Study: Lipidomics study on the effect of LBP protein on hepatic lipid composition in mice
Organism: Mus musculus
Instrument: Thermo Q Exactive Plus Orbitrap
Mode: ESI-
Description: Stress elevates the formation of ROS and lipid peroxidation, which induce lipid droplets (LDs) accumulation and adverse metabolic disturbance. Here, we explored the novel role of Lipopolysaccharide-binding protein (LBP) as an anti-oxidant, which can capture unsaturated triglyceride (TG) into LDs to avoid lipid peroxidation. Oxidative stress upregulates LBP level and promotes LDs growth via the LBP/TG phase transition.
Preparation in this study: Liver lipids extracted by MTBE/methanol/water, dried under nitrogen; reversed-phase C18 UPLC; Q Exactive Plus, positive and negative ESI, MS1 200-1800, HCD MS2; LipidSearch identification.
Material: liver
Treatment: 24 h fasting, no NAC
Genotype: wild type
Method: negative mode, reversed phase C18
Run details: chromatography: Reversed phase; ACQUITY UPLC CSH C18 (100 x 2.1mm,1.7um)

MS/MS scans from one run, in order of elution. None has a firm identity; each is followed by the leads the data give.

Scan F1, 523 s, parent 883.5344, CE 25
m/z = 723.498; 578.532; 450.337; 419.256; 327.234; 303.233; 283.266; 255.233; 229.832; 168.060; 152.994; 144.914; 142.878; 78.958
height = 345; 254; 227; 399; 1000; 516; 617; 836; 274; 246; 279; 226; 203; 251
ion = C41H72O8P- loss of C4H9NaO5; -; -; -; C22H31O2-; C20H31O2-; -; C16H31O2-; -; -; CH7NaO5P-; -; -; -
Interpretation: Probably PI 36:2, C45H83O13P, as [M+Na-2H]-. This ion alone may not settle the call.

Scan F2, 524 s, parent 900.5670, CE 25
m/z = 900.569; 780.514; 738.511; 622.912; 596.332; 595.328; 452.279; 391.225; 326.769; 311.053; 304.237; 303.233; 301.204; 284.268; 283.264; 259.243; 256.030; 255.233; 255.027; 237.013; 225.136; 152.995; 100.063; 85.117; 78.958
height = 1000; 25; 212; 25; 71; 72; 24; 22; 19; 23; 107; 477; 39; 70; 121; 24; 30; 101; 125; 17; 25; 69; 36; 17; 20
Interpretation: Probably PI 39:4, C48H85O13P, as [M-H]-. What was isolated is the M+1 isotope of that ion.

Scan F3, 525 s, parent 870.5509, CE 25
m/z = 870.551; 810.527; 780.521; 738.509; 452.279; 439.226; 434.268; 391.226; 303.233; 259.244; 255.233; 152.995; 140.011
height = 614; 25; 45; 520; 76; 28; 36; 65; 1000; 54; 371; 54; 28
ion = C44H82NNaO12P- precursor; -; -; C41H73NO8P- loss of C3H9NaO4; -; -; -; -; C20H31O2-; C19H31-; C16H31O2-; -; -
Interpretation: Ion formula probably C44H82NNaO12P-. This ion alone may not settle the call.

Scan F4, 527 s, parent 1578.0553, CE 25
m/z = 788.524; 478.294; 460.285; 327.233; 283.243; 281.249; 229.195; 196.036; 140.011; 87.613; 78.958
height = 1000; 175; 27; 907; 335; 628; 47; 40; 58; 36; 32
ion = -; C23H45NO7P-; -; -; -; C18H33O2-; C17H25-; -; C2H7NO4P-; -; -
Interpretation: Composition C90H151N2O16P2-; not identified further. Class: Glycerophospholipids. This ion alone may not settle the call.

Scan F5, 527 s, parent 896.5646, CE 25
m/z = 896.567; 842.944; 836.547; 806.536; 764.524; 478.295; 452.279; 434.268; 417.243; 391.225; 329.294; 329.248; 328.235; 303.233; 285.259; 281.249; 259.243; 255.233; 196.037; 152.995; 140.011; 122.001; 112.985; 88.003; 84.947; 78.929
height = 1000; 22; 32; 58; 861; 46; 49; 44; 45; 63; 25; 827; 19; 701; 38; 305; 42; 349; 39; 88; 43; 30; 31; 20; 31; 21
ion = C48H83NO12P- precursor; -; -; C45H77NO9P- loss of C3H6O3; C43H75NO8P- loss of C5H8O4; -; C21H43NO7P-; -; C28H33O3-; C19H36O6P-; -; C22H33O2-; -; C20H31O2-; C21H33-; C18H33O2-; C19H31-; C16H31O2-; C5H11NO5P-; C3H6O5P-; C2H7NO4P-; -; -; -; -; -
Interpretation: Ion formula probably C48H83NO12P-. This ion alone may not settle the call.

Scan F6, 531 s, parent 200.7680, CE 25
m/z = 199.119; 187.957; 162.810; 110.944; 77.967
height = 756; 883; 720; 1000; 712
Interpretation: Likely inorganic or metal-containing ion. The spectrum may be mixed.

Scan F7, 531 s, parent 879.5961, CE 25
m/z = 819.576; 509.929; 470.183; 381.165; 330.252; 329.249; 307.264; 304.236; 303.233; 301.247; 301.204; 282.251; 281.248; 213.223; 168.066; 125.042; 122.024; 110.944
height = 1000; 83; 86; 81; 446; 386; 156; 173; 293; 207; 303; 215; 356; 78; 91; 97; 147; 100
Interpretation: Lipid PC 40:6 (C48H84NO8P, [M+HCOO]-); chains and positions are not fixed. What was isolated is the M+1 isotope of that ion.

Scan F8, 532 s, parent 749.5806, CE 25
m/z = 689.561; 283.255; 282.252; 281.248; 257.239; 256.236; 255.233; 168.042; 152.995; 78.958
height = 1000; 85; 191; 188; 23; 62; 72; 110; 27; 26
ion = C38H78N2O6P- loss of C2H4O2; -; -; C18H33O2-; -; -; C16H31O2-; C4H11NO4P-; -; -
Interpretation: Ion C40H82N2O8P-, likely [M+HCOO]- of C39H81N2O6P; structure open. Class: Sphingolipids. The spectrum may be mixed.

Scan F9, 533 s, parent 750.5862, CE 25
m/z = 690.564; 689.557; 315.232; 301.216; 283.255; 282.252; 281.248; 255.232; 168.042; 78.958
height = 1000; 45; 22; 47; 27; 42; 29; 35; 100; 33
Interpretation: Composition C40H82N2O8P-; not identified further. What was isolated is the M+1 isotope of that ion.

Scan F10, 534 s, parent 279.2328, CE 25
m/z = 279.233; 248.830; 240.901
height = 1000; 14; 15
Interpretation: Ion formula probably C18H31O2-. A better scan would help confirm this.

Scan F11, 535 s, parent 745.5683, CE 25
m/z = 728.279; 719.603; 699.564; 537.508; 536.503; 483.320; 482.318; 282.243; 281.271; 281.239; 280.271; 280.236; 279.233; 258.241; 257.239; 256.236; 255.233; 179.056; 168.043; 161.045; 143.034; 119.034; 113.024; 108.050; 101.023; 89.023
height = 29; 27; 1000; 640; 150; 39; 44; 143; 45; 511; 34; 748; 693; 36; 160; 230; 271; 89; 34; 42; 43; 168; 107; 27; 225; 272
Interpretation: Ion formula probably C41H78NO10-. What was isolated is the M+1 isotope of that ion.

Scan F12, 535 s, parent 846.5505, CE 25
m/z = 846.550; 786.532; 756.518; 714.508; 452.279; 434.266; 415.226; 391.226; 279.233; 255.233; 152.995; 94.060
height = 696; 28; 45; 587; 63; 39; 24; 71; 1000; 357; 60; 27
ion = C44H81NO12P- precursor; -; C41H75NO9P- loss of C3H6O3; C39H73NO8P- loss of C5H8O4; C28H38NO4-; -; -; C19H36O6P-; C18H31O2-; C16H31O2-; C3H6O5P-; -
Interpretation: Ion C44H81NO12P-, likely [M-H]- of C44H82NO12P; structure open.

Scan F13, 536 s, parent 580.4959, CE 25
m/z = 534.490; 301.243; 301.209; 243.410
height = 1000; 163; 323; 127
ion = C34H64NO3- loss of CH2O2; -; -; -
Interpretation: Ion formula probably C35H66NO5-. A better scan would help confirm this.

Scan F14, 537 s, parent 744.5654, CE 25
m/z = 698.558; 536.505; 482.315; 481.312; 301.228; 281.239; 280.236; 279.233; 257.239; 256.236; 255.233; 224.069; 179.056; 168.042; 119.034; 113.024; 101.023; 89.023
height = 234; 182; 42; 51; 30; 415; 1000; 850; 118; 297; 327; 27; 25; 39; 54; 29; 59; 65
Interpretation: Ion formula probably C41H78NO10-.

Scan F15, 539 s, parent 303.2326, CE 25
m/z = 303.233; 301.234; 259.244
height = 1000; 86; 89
ion = C20H31O2- precursor; -; C19H31- loss of CO2
Interpretation: Ion C20H31O2-, likely [M-H]- of C20H32O2; structure open. A better scan would help confirm this.
